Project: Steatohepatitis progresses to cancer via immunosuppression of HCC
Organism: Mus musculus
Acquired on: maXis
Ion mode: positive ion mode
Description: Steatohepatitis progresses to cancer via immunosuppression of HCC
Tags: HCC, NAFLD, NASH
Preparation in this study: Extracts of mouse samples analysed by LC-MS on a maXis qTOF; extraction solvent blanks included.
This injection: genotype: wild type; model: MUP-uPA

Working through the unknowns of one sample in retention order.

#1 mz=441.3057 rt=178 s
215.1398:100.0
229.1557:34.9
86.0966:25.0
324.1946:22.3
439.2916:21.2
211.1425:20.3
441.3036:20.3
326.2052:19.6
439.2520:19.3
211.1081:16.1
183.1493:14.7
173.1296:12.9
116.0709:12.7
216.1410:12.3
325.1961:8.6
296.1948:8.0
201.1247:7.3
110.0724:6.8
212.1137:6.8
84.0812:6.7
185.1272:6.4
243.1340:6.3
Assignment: Ion formula probably C22H41N4O5+. This scan alone may not settle the call.
Assigned peaks: m/z 84.0812 C5H10N+; m/z 86.0966 C5H12N+; m/z 110.0724 C5H8N3+; m/z 116.0709 C5H10NO2+; m/z 173.1296 C8H17N2O2+; m/z 183.1493 C10H19N2O+; m/z 201.1247 C9H17N2O3+; m/z 211.1081 C10H15N2O3+; m/z 215.1398 C10H19N2O3+; m/z 229.1557 C11H21N2O3+; m/z 243.1340 C11H19N2O4+; m/z 441.3036 C22H41N4O5+ (precursor)

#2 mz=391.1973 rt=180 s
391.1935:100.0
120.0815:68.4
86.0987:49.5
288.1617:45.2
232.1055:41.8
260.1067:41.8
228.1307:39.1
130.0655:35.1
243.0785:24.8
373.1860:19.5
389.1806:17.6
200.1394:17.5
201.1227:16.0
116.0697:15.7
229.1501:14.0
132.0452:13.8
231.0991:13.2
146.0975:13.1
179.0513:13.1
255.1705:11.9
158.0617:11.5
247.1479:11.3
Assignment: Low-mass fragments fit 146.0975 C10H12N+, 130.0655 C9H8N+, 120.0815 C8H10N+.

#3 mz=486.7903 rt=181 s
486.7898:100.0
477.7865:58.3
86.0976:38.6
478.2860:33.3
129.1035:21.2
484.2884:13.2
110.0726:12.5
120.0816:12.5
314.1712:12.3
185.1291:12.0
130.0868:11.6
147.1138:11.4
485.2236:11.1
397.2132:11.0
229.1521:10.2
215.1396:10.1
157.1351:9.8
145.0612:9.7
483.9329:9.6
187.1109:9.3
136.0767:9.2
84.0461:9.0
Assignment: Low-mass fragments fit 145.0612 C5H9N2O3+, 136.0767 C8H10NO+, 130.0868 C6H12NO2+, 129.1035 C6H13N2O+, 120.0816 C8H10N+, 86.0976 C5H12N+.

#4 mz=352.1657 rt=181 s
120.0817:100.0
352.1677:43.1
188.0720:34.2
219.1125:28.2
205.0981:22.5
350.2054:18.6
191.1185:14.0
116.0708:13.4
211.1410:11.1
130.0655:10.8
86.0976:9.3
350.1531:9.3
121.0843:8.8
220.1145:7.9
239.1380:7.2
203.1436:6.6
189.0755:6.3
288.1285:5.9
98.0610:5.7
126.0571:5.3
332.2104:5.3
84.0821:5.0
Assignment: Likely H-phe-trp-oh, NC(Cc1ccccc1)C(=O)NC(Cc1c[nH]c2ccccc12)C(=O)O or a close isomer (C20H21N3O3, [M+H]+). Class: Carboxylic acids and derivatives.
Assigned peaks: m/z 86.0976 C5H12N+; m/z 98.0610 C5H8NO+; m/z 116.0708 C5H10NO2+; m/z 120.0817 C8H10N+; m/z 130.0655 C9H8N+; m/z 188.0720 C11H10NO2+; m/z 191.1185 C11H15N2O+; m/z 203.1436 C14H19O+; m/z 205.0981 C11H13N2O2+; m/z 219.1125 C12H15N2O2+; m/z 352.1677 C20H22N3O3+ (precursor)
Structure candidates for C20H21N3O3 [M+H]+, most likely first: H-phe-trp-oh, NC(Cc1ccccc1)C(=O)NC(Cc1c[nH]c2ccccc12)C(=O)O 75%; something else 25%

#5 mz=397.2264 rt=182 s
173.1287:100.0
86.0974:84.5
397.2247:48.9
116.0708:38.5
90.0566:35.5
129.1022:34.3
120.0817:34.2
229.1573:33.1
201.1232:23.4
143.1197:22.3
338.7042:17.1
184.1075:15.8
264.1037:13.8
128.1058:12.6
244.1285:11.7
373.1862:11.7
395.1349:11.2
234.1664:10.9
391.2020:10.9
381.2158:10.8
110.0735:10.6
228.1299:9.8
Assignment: Low-mass fragments fit 120.0817 C8H10N+, 116.0708 C5H10NO2+, 86.0974 C5H12N+.

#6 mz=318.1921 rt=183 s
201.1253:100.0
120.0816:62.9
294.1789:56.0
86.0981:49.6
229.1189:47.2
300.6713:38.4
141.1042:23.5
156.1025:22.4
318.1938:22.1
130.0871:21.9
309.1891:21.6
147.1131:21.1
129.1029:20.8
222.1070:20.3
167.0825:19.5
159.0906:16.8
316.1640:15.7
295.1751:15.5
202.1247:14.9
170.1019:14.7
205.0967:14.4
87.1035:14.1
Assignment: Ion formula probably C15H28NO6+. The call may need more than this one scan. Some main peaks are unassigned, so the spectrum may be mixed.

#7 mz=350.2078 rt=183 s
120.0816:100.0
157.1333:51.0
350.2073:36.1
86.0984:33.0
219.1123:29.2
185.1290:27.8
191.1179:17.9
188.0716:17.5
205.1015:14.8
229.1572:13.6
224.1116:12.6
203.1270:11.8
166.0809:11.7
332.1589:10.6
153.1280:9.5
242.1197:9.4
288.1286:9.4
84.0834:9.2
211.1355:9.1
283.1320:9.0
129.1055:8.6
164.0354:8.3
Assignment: Ion formula probably C18H28N3O4+.
Assigned peaks: m/z 120.0816 C8H10N+; m/z 153.1280 C10H17O+; m/z 157.1333 C8H17N2O+; m/z 164.0354 C8H6NO3+; m/z 185.1290 C9H17N2O2+; m/z 188.0716 C11H10NO2+; m/z 191.1179 C11H15N2O+; m/z 205.1015 C16H13+; m/z 229.1572 C14H19N3+•; m/z 242.1197 C15H16NO2+; m/z 350.2073 C18H28N3O4+ (precursor)
Structure candidates for C18H27N3O4 [M+H]+, most likely first: Ala-Leu-Phe, CC(C)CC(NC(=O)C(C)N)C(=O)NC(Cc1ccccc1)C(=O)O 14%; Leu-Ala-Phe, CC(C)CC(N)C(=O)NC(C)C(=O)NC(Cc1ccccc1)C(=O)O 7%; Ala-Phe-Leu, CC(C)CC(NC(=O)C(Cc1ccccc1)NC(=O)C(C)N)C(=O)O 7%; Ala-Ile-Phe, CCC(C)C(NC(=O)C(C)N)C(=O)NC(Cc1ccccc1)C(=O)O 6%; Ala-Phe-Ile, CCC(C)C(NC(=O)C(Cc1ccccc1)NC(=O)C(C)N)C(=O)O 5%; something else 61%

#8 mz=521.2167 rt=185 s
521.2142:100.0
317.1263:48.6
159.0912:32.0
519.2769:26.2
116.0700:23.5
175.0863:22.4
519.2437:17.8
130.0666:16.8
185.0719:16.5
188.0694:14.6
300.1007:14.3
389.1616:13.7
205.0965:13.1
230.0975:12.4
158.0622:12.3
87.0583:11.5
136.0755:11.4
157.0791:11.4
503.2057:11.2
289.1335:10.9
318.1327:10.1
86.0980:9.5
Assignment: Precursor loses H2O to 503.2057.

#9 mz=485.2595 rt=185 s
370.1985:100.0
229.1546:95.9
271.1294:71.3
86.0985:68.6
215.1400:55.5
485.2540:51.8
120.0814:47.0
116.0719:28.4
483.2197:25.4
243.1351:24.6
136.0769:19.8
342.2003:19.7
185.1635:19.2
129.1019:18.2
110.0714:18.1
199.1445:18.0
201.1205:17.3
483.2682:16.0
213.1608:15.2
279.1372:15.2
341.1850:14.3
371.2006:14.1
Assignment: Low-mass fragments fit 136.0769 C8H10NO+, 120.0814 C8H10N+, 110.0714 C5H8N3+.

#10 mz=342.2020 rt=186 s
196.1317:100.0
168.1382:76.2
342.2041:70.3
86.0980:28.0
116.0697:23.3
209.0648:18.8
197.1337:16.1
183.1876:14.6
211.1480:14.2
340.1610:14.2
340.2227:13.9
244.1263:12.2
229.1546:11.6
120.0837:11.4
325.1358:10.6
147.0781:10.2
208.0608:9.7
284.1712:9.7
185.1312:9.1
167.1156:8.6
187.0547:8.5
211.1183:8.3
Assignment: Ion formula probably C16H28N3O5+. The call may need more than this one scan.

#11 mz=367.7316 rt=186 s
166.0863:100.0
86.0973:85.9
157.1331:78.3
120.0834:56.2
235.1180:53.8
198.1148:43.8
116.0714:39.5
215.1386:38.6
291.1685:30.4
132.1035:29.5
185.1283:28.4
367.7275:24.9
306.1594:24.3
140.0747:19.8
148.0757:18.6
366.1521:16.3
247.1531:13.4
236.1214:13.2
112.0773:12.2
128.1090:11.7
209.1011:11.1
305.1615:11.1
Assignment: Low-mass fragments fit 116.0714 C5H10NO2+, 86.0973 C5H12N+.

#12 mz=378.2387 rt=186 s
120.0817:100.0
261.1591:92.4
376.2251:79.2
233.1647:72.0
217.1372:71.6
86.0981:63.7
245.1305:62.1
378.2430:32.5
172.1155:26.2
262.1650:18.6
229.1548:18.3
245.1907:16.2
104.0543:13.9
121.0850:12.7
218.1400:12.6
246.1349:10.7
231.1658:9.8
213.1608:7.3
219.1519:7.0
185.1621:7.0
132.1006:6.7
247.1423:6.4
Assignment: Ion formula probably C20H32N3O4+. This scan alone may not settle the call.

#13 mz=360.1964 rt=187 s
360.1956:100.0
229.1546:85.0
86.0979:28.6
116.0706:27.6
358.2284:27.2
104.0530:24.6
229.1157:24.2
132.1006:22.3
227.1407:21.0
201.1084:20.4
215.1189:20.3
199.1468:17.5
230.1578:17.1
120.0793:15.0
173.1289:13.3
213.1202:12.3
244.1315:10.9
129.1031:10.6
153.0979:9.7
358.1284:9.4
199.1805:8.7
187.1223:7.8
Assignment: Ion formula probably C16H30N3O4S+. This scan alone may not settle the call.
Assigned peaks: m/z 104.0530 C4H10NS+; m/z 116.0706 C5H10NO2+; m/z 129.1031 C6H13N2O+; m/z 173.1289 C8H17N2O2+; m/z 199.1805 C11H23N2O+; m/z 215.1189 C13H15N2O+; m/z 227.1407 C11H19N2O3+; m/z 229.1546 C11H21N2O3+; m/z 360.1956 C16H30N3O4S+ (precursor)
Structure candidates for C16H29N3O4S [M+H]+, most likely first: Met-Pro-Ile, CCC(C)C(NC(=O)C1CCCN1C(=O)C(N)CCSC)C(=O)O 24%; Met-Pro-Leu, CSCCC(N)C(=O)N1CCCC1C(=O)NC(CC(C)C)C(=O)O 5%; something else 71%

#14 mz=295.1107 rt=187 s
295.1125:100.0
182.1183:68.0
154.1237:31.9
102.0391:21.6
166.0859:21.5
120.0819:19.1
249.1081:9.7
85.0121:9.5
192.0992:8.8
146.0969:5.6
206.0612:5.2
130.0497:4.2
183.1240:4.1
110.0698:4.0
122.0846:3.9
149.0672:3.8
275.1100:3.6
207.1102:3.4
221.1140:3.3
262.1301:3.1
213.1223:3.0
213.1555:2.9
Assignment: Likely formula C14H18N2O3S ([M+H]+, ion C14H19N2O3S+). This scan alone may not settle the call.
Assigned peaks: m/z 120.0819 C8H10N+; m/z 130.0497 C5H8NO3+; m/z 146.0969 C10H12N+; m/z 154.1237 C9H16NO+; m/z 166.0859 C9H12NO2+; m/z 182.1183 C10H16NO2+; m/z 295.1125 C14H19N2O3S+ (precursor)

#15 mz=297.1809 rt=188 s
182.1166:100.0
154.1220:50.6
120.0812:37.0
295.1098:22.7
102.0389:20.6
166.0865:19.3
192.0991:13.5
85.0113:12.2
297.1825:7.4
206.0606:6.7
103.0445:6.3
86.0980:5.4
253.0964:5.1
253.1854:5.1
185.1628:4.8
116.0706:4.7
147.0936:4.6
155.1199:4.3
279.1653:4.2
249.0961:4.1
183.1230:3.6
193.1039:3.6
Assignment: Composition C15H25N2O4+; not identified further. This scan alone may not settle the call.

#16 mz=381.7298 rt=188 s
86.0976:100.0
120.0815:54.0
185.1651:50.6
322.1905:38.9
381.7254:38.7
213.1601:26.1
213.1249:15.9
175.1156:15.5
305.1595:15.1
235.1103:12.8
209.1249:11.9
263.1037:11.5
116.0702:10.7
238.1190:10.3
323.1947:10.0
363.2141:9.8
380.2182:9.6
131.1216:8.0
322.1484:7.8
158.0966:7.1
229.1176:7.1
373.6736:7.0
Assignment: Low-mass fragments fit 158.0966 C11H12N+, 120.0815 C8H10N+, 116.0702 C5H10NO2+.

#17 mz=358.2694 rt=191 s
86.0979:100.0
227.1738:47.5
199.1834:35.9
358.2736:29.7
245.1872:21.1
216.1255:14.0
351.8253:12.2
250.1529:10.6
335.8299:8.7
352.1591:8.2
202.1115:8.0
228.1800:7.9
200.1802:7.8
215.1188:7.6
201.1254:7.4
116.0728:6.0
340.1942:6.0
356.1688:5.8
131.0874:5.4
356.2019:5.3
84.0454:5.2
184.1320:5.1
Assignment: Composition C18H36N3O4+; not identified further. This scan alone may not settle the call.

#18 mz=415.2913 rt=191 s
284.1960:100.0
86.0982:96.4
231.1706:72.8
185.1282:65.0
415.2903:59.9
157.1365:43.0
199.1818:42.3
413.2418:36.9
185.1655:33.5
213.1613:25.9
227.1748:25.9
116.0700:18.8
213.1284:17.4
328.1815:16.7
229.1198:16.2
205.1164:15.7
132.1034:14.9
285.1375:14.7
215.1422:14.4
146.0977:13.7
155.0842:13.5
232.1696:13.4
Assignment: Ion formula probably C20H39N4O5+. This scan alone may not settle the call.

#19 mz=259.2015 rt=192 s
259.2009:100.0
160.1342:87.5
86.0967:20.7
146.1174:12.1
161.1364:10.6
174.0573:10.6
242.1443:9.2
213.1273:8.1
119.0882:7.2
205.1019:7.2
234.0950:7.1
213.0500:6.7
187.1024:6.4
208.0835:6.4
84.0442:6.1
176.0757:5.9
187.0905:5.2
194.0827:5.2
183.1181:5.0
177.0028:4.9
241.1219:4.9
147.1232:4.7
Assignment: Ion formula probably C13H27N2O3+. Class: Carboxylic acids and derivatives.
Assigned peaks: m/z 84.0442 C4H6NO+; m/z 86.0967 C5H12N+; m/z 146.1174 C7H16NO2+; m/z 160.1342 C8H18NO2+ loss of C5H9NO; m/z 259.2009 C13H27N2O3+ (precursor)

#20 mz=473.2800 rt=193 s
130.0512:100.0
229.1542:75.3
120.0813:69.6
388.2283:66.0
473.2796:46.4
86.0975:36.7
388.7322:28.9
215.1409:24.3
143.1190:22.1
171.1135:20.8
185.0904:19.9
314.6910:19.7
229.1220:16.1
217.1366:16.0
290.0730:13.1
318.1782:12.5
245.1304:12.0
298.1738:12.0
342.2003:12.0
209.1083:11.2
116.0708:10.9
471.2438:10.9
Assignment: Likely formula C22H40N4O5S ([M+H]+, ion C22H41N4O5S+). This scan alone may not settle the call.
Assigned peaks: m/z 86.0975 C5H12N+; m/z 116.0708 C5H10NO2+; m/z 120.0813 C8H10N+; m/z 130.0512 C5H8NO3+; m/z 143.1190 C7H15N2O+; m/z 171.1135 C8H15N2O2+; m/z 217.1366 C10H21N2OS+; m/z 229.1542 C11H21N2O3+; m/z 245.1304 C14H17N2O2+; m/z 342.2003 C20H28N3S+; m/z 388.2283 C18H34N3O4S+ loss of C4H7NO; m/z 473.2796 C22H41N4O5S+ (precursor)

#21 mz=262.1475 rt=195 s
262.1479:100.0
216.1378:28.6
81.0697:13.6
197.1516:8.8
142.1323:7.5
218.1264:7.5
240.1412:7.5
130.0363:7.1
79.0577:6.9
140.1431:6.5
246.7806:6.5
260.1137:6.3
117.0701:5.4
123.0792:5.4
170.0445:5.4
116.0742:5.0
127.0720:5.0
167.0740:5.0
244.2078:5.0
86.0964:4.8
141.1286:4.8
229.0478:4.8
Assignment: Low-mass fragments fit 141.1286 C9H17O+, 140.1431 C9H18N+, 86.0964 C5H12N+, 81.0697 C6H9+.

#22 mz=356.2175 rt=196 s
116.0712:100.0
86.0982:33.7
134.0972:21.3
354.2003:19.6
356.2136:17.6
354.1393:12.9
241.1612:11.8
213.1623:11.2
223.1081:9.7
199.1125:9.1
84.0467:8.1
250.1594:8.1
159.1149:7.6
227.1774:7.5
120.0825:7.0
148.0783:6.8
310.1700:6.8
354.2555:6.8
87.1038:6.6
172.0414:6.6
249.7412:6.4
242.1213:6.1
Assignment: Ion formula probably C17H30N3O5+.
Assigned peaks: m/z 116.0712 C5H10NO2+; m/z 134.0972 C9H12N+; m/z 199.1125 C14H15O+; m/z 223.1081 C11H15N2O3+; m/z 227.1774 C12H23N2O2+
